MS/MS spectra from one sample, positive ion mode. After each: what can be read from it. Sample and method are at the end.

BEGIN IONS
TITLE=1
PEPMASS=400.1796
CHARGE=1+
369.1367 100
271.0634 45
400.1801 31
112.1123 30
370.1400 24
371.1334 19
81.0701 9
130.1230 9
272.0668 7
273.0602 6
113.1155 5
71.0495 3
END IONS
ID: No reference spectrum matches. Ranked ion formulas (unconfirmed): C19H30NO6S+, score 0.36. Neutral losses: CH5N to 369.1367. By mass alone: 130.1230 C7H16NO+, 112.1123 C7H14N+, 81.0701 C6H9+. It comes off at 210 s.

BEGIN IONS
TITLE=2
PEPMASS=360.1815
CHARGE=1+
133.0651 100 C9H9O+
360.1806 65 precursor
150.0915 25 C9H12NO+
325.1436 17 C20H21O4+ (H2O + NH3 lost)
204.1023 16 C12H14NO2+
86.0966 15 C5H12N+
175.0759 15 C11H11O2+
146.1179 15 C7H16NO2+
187.1446 13
235.1444 13
222.1130 13 C12H16NO3+
205.0861 12 C12H13O3+
205.0500 12 C11H9O4+
177.0553 12 C10H9O3+
END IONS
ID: Best ion formula, uncertain: C20H26NO5+. It comes off at 178 s.

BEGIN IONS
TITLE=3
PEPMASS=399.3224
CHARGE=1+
70.0655 100 C4H8N+
363.3010 76 C22H39N2O2+ (2 H2O lost)
271.0633 66
168.1020 35 C9H14NO2+
126.0916 31 C7H12NO+
381.3114 31 C22H41N2O3+ (H2O lost)
364.3043 23
95.0857 19 C7H11+
383.2673 18
58.0657 18 C3H8N+
316.2639 16 C21H34NO+ (CH9NO3 lost)
55.0548 15 C4H7+
109.1013 15 C8H13+
83.0857 14 C6H11+
END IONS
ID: Ion C22H43N2O4+, likely [M+H]+ of C22H42N2O4; structure open. It comes off at 232 s.

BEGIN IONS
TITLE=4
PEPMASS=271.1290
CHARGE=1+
271.1289 100 precursor
253.1184 40 C12H17N2O4+ (H2O lost)
189.1028 24 C11H13N2O+ (CH6O4 lost)
217.0974 24 C12H13N2O2+ (3 H2O lost)
255.1338 24
175.0870 21 C10H11N2O+ (C2H8O4 lost)
235.1077 21 C12H15N2O3+ (2 H2O lost)
127.0392 20 C6H7O3+
84.0810 17 C5H10N+
253.1546 16
223.1084 16 C11H15N2O3+ (CH4O2 lost)
219.1132 14
70.0655 13 C4H8N+
193.0978 12 C10H13N2O2+ (C2H6O3 lost)
END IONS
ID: The ion is C12H19N2O5+. A better scan would help confirm this. It comes off at 25 s.

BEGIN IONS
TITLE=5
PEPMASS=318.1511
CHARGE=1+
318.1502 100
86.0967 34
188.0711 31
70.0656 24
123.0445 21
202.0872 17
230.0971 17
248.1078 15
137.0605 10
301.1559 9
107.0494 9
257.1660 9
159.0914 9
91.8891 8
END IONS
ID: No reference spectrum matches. Ranked ion formulas (unconfirmed): C18H21FNO3+, score 0.08. By mass alone: 123.0445 C7H7O2+, 107.0494 C7H7O+, 86.0967 C5H12N+, 70.0656 C4H8N+. It comes off at 177 s.

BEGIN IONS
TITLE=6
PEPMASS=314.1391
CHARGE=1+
314.1389 100 precursor
299.1161 15 C17H17NO4+•
70.0657 13 C4H8N+
58.0657 12 C3H8N+
86.0968 9 C5H12N+
72.0812 8 C4H10N+
151.0758 7 C9H11O2+
84.0811 7 C5H10N+
225.1029 6
103.0393 6 C4H7O3+
269.1183 6 C17H17O3+ (CH3NO lost)
121.0653 6 C8H9O+
229.1542 6
84.0448 5 C4H6NO+
END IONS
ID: Best ion formula, uncertain: C18H20NO4+. It comes off at 129 s.

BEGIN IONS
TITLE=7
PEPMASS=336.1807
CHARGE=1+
265.1225 100 C18H17O2+ (H9NO3 lost)
133.0652 60 C9H9O+
145.0651 20 C10H9O+
266.1255 18
166.0864 13 C9H12NO2+
171.0806 13 C12H11O+
131.0496 11 C9H7O+
194.0818 11 C10H12NO3+
148.0760 9 C9H10NO+
84.0809 8 C5H10N+
86.0966 7 C5H12N+
248.0656 7
134.0683 6
236.0829 6
END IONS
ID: Ion C18H26NO5+, likely [M+H]+ of C18H25NO5; structure open. A better scan would help confirm this. It comes off at 162 s.

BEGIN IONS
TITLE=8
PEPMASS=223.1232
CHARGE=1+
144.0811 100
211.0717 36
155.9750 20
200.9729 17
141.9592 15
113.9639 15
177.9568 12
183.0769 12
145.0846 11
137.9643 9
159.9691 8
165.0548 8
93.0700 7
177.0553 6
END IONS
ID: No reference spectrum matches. No formula scored well. By mass alone: 144.0811 C10H10N+, 93.0700 C7H9+. It comes off at 130 s.

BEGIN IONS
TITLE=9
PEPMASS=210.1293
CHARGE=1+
210.1292 100 precursor
70.0654 12 C4H8N+
81.0337 4 C5H5O+
123.0606 2 C8H8F+ (C4H9NO lost)
163.0920 2 C11H12F+ (CH5NO lost)
142.0502 2
192.1187 1 C12H15FN+ (H2O lost)
114.0551 1
87.0441 1
84.0446 1 C4H6NO+
193.1227 1
149.0599 1
135.0605 1 C9H8F+ (C3H9NO lost)
68.0498 1 C4H6N+
END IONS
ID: Ion C12H17FNO+, likely [M+H]+ of C12H16FNO; structure open. It comes off at 123 s.
Structure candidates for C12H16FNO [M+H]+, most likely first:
  [(3S,4R)-4-(4-fluorophenyl)piperidin-3-yl]methanol, OCC1CNCCC1c1ccc(F)cc1: 18%
  other: 82%

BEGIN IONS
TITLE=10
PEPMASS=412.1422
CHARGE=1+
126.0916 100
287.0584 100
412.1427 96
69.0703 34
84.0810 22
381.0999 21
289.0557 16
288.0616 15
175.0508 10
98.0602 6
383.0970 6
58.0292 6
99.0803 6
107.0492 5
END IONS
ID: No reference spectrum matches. Ranked ion formulas (unconfirmed): C22H23ClN3O3+, score 0.11. Neutral losses: CH5N to 381.0999. By mass alone: 126.0916 C7H12NO+, 107.0492 C7H7O+, 99.0803 C6H11O+, 98.0602 C5H8NO+, 84.0810 C5H10N+, 69.0703 C5H9+, 58.0292 C2H4NO+. It comes off at 252 s.

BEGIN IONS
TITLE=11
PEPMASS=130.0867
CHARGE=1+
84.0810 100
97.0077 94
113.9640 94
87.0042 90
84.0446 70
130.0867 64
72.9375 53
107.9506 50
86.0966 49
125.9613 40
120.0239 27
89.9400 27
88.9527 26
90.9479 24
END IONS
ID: Ion C6H12NO2+, likely [M+H]+ of C6H11NO2; structure open. Some main peaks are unassigned, so the spectrum may be mixed. It comes off at 107 s.

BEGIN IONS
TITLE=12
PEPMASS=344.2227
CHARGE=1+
76.0396 100 C2H6NO2+
81.0700 18 C6H9+
326.2690 18
83.0858 15 C6H11+
95.0855 14 C7H11+
121.1014 14 C9H13+
69.0703 12 C5H9+
109.1014 12 C8H13+
135.1171 12 C10H15+
344.2232 11 precursor
97.1013 10 C7H13+
135.0444 10 C8H7O2+
67.0547 10 C5H7+
86.0965 10 C5H12N+
END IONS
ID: Best ion formula, uncertain: C21H30NO3+. A better scan would help confirm this. It comes off at 344 s.
Structure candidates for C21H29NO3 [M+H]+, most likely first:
  Piperolein B, O=C(CCCCCCC=Cc1ccc2c(c1)OCO2)N1CCCCC1: 30%
  other: 70%

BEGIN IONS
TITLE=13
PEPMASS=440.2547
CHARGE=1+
315.1704 100 C18H23N2O3+
287.1755 40 C17H23N2O2+
136.1125 33 C9H14N+
194.0819 18 C10H12NO3+
316.1744 13
149.0965 13 C10H13O+
269.1649 11 C17H21N2O+
288.1788 11
152.0710 10 C8H10NO2+
91.8902 10
189.1279 10 C13H17O+
89.0598 9
90.9766 9
227.1540 8 C15H19N2+
END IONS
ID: Best ion formula, uncertain: C25H34N3O4+. Another ion of the same compound would help confirm this. It comes off at 264 s.

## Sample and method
Species: Homo sapiens
Mass spectrometer: Q Exactive
Study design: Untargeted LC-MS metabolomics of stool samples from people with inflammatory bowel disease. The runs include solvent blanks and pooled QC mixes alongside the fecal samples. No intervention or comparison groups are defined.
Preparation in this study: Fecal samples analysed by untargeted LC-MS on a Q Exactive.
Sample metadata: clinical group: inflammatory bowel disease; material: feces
Project: IBD Stool Samples Metabolomics
Keywords: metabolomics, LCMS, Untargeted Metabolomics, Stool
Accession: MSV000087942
